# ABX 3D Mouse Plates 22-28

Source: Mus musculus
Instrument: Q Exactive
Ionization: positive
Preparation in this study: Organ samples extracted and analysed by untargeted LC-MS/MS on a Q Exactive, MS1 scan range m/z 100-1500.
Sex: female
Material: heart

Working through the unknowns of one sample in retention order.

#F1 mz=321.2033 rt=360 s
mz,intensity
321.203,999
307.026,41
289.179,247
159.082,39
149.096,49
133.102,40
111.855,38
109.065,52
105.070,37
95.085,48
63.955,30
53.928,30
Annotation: Best ion formula, uncertain: C17H30NaO4+. Another ion of the same compound would help confirm this.

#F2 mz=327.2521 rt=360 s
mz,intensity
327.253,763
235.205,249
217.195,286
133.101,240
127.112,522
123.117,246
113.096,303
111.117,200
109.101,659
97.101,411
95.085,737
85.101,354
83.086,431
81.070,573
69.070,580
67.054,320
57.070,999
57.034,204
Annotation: Tentatively the lipid MG 16:1;O (C19H36O5, [M+H-H2O]+).
Peaks:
- m/z 57.034 C3H5O+
- m/z 57.070 C4H9+
- m/z 67.054 C5H7+
- m/z 69.070 C5H9+
- m/z 81.070 C6H9+
- m/z 83.086 C6H11+
- m/z 85.101 C6H13+
- m/z 95.085 C7H11+
- m/z 97.101 C7H13+
- m/z 109.101 C8H13+
- m/z 111.117 C8H15+
- m/z 113.096 C7H13O+
- m/z 123.117 C9H15+
- m/z 127.112 C8H15O+
- m/z 133.101 C10H13+
- m/z 217.195 C16H25+
- m/z 235.205 C16H27O+
- m/z 327.253 precursor

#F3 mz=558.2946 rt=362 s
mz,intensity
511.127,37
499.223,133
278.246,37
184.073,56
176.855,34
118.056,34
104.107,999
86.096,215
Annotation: Tentatively the lipid LPC 18:2 (C26H50NO7P, [M+K]+).
Peaks:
- m/z 86.096 C5H12N+
- m/z 104.107 C5H14NO+
- m/z 499.223 C23H41KO7P+

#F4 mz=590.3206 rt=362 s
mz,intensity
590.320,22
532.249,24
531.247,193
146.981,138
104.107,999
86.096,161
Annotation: Tentatively the lipid LPC 22:6 (C30H50NO7P, [M+Na]+).
Peaks:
- m/z 86.096 C5H12N+
- m/z 104.107 C5H14NO+
- m/z 146.981 C2H5NaO4P+
- m/z 531.247 C27H41NaO7P+
- m/z 590.320 precursor

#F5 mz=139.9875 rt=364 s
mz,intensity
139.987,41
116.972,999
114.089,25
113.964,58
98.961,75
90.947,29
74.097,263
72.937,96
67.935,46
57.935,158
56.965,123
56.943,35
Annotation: Reads as inorganic or metal-containing ion.

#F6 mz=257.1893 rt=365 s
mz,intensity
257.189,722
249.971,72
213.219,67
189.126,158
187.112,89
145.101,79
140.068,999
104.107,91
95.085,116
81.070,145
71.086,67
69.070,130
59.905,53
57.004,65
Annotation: Best ion formula, uncertain: C18H25O+.

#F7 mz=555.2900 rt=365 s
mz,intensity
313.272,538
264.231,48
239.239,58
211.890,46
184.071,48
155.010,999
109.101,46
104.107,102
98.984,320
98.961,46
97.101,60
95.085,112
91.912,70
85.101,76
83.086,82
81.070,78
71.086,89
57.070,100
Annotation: Likely the lipid LPI 16:0 (C25H49O12P, [M+H-H2O]+).
Peaks:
- m/z 57.070 C4H9+
- m/z 71.086 C5H11+
- m/z 81.070 C6H9+
- m/z 83.086 C6H11+
- m/z 85.101 C6H13+
- m/z 95.085 C7H11+
- m/z 97.101 C7H13+
- m/z 98.984 H4O4P+
- m/z 109.101 C8H13+
- m/z 155.010 C3H8O5P+
- m/z 313.272 C19H37O3+

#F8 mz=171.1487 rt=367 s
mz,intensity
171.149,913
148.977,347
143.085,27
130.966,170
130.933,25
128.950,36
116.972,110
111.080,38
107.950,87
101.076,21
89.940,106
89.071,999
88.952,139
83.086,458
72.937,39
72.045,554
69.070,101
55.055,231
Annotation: C9H19N2O+; most likely C9H18N2O as [M+H]+. No structure assigned.
Candidates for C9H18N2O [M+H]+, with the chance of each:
- 3-Cyclohexyl-1,1-dimethylurea, CN(C)C(=O)NC1CCCCC1: 0.49
- other: 0.51
Peaks:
- m/z 55.055 C4H7+
- m/z 69.070 C5H9+
- m/z 72.045 C3H6NO+
- m/z 83.086 C6H11+
- m/z 89.071 C3H9N2O+
- m/z 171.149 precursor

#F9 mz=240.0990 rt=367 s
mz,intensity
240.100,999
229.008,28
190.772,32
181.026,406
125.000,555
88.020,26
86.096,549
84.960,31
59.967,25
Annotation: [M]+ of C8H19NO5P; a weak lead is C[N+](C)(C)CCOP(=O)(O)OCCC=O or something close to it. Likely class: Organic phosphoric acids and derivatives.
Candidates, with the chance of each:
- Glycero-3-phosphocholine, C[N+](C)(C)CCOP(=O)([O-])OCC(O)CO as [M+H-H2O]+: 0.30
- C[N+](C)(C)CCOP(=O)(O)OCCC=O as [M]+: 0.21
- C[N+](C)(C)CCOP(=O)([O-])OCC1CO1 as [M+H]+: 0.06
- 2-oxopropyl 2-(trimethylazaniumyl)ethyl phosphate, CC(=O)COP(=O)([O-])OCC[N+](C)(C)C as [M]+: 0.06
- other: 0.37
Peaks:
- m/z 86.096 C5H12N+
- m/z 125.000 C2H6O4P+
- m/z 181.026 C5H10O5P+
- m/z 240.100 precursor

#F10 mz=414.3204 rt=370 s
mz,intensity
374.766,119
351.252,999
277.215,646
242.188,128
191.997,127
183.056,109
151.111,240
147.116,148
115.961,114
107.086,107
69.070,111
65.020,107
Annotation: Best ion formula, uncertain: C23H44NO5+.
Peaks:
- m/z 69.070 C5H9+
- m/z 107.086 C8H11+
- m/z 147.116 C11H15+
- m/z 151.111 C10H15O+
- m/z 351.252 C21H35O4+

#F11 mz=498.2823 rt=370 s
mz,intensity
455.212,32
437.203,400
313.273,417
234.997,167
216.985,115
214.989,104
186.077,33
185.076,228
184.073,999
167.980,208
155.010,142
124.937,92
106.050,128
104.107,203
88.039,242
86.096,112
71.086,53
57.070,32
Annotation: Tentatively the lipid LPS 16:0 (C22H44NO9P, [M+H]+).
Peaks:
- m/z 71.086 C5H11+
- m/z 86.096 C5H12N+
- m/z 88.039 C3H6NO2+
- m/z 104.107 C5H14NO+
- m/z 106.050 C3H8NO3+
- m/z 155.010 C3H8O5P+
- m/z 184.073 C5H15NO4P+
- m/z 313.273 C19H37O3+

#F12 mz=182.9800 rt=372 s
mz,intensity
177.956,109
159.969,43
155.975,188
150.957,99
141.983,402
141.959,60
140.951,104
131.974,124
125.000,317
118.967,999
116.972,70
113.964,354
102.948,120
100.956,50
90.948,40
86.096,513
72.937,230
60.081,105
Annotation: Reads as inorganic or metal-containing ion.

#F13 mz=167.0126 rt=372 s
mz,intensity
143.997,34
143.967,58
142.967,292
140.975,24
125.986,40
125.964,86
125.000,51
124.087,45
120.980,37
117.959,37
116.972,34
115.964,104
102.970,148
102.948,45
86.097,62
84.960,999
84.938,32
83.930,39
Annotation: Reads as inorganic or metal-containing ion.

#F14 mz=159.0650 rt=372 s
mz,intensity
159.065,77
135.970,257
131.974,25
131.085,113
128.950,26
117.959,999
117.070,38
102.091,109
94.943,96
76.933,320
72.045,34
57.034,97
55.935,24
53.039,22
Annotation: Best ion formula, uncertain: C7H11O4+. This scan alone may not settle the call. Some main peaks are unassigned, so the spectrum may be mixed.

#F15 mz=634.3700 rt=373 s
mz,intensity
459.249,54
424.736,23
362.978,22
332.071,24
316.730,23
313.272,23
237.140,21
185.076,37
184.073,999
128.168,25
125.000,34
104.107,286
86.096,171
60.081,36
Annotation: C31H57NO10P+; most likely C31H56NO10P as [M+H]+. No structure assigned. Likely class: Glycerophospholipids.
Peaks:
- m/z 86.096 C5H12N+
- m/z 104.107 C5H14NO+
- m/z 184.073 C5H15NO4P+
- m/z 459.249 C23H40O7P+
